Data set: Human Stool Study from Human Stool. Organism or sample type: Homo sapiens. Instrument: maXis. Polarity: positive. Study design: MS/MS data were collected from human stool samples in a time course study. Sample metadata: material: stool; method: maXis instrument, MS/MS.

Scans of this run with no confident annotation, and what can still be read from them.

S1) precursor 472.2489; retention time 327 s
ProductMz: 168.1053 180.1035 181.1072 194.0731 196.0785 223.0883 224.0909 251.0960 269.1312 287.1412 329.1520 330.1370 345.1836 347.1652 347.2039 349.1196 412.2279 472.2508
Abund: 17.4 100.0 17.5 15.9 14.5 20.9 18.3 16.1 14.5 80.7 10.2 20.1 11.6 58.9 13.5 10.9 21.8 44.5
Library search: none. No confident formula. Losses from the precursor: C2H4O2 to 412.2279.

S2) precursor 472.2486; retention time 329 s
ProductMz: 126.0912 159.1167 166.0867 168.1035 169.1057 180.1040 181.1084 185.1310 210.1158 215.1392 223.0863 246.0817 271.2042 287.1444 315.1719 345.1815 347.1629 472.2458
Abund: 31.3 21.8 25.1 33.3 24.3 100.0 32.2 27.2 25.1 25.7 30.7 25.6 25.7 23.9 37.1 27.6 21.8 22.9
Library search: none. No confident formula. By mass alone: 159.1167 C12H15+.

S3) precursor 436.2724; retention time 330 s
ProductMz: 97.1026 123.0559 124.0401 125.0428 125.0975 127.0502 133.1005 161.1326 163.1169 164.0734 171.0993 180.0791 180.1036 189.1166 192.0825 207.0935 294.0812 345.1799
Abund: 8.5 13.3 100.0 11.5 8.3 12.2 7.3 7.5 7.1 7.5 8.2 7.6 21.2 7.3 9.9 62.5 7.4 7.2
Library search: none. No confident formula. By mass alone: 161.1326 C12H17+, 133.1005 C10H13+, 124.0401 C6H6NO2+.

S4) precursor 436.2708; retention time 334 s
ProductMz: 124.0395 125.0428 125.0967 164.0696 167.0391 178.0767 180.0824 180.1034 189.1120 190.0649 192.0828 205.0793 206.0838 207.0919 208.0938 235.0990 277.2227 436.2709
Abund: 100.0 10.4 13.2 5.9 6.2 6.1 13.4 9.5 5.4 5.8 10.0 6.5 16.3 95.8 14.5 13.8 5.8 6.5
Ion formula probably C25H34N5O2+. (p = 0.58).
Candidates for C25H33N5O2 [M+H]+, with the chance of each: CCCCCN(Cc1ccc(-c2ccccc2-c2nn[nH]n2)cc1)C(C(=O)O)C(C)CC: 30%; CCCCCN(Cc1ccc(-c2ccccc2-c2nn[nH]n2)cc1)C(C(=O)OC)C(C)C: 11%; none of these: 59%
Fragment ions: m/z 124.0395 C6H6NO2+; m/z 125.0967 C8H13O+; m/z 190.0649 C14H8N+; m/z 206.0838 C14H10N2+•; m/z 207.0919 C14H11N2+; m/z 436.2709 precursor

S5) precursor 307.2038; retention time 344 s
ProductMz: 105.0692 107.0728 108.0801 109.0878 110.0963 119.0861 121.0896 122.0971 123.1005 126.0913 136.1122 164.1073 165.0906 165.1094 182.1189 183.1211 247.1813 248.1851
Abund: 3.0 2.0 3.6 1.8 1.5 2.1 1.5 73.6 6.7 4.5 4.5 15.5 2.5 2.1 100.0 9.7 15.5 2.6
Ion formula probably C17H27N2O3+. (p = 0.51).
Fragment ions: m/z 122.0971 C8H12N+; m/z 126.0913 C7H12NO+; m/z 136.1122 C9H14N+; m/z 164.1073 C10H14NO+; m/z 182.1189 C10H16NO2+; m/z 247.1813 C15H23N2O+

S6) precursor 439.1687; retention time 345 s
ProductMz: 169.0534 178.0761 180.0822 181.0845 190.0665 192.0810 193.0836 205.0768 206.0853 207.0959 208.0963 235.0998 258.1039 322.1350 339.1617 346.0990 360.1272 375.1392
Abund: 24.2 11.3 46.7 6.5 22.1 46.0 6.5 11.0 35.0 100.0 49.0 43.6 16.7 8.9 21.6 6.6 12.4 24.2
Composition C22H24ClN6O2+; not identified further. (p = 0.99).
Fragment ions: m/z 169.0534 C8H10ClN2+; m/z 190.0665 C14H8N+; m/z 192.0810 C14H10N+; m/z 235.0998 C13H16ClN2+

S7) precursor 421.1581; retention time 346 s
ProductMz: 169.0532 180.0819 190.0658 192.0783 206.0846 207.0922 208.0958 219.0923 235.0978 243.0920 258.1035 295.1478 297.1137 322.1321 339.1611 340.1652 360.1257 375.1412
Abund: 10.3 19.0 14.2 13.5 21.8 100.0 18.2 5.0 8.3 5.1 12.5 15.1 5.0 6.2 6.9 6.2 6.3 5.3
Likely Losartan Carboxaldehyde, CCCCc1nc(Cl)c(C=O)n1Cc1ccc(-c2ccccc2-c2nn[nH]n2)cc1 (C22H21ClN6O, [M+H]+). Class: Azoles. (p = 0.73).
Candidates for C22H21ClN6O [M+H]+, with the chance of each: Losartan Carboxaldehyde, CCCCc1nc(Cl)c(C=O)n1Cc1ccc(-c2ccccc2-c2nn[nH]n2)cc1: 73%; none of these: 27%
Fragment ions: m/z 169.0532 C8H10ClN2+; m/z 180.0819 C13H10N+; m/z 190.0658 C14H8N+; m/z 235.0978 C14H11N4+ (piece *Cc1ccc(-c2ccccc2-c2nn[nH]n2)cc1); m/z 339.1611 C22H19N4+

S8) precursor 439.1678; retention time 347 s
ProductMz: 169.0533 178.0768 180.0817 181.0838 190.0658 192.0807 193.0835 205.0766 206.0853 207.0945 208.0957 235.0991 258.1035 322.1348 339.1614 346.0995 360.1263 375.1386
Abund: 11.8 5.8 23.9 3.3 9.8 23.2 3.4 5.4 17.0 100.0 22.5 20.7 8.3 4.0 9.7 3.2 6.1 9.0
Tentatively CC(O)CCc1nc(Cl)c(CO)n1Cc1ccc(-c2ccccc2-c2nn[nH]n2)cc1 or a related isomer (C22H23ClN6O2, [M+H]+). (p = 0.52).
Candidates for C22H23ClN6O2 [M+H]+, with the chance of each: CC(O)CCc1nc(Cl)c(CO)n1Cc1ccc(-c2ccccc2-c2nn[nH]n2)cc1: 23%; CCCC(O)c1nc(Cl)c(CO)n1Cc1ccc(-c2ccccc2-c2nn[nH]n2)cc1: 6%; none of these: 71%
Fragment ions: m/z 169.0533 C8H10ClN2+; m/z 180.0817 C13H10N+; m/z 190.0658 C14H8N+; m/z 192.0807 C14H10N+; m/z 207.0945 C13H16Cl+
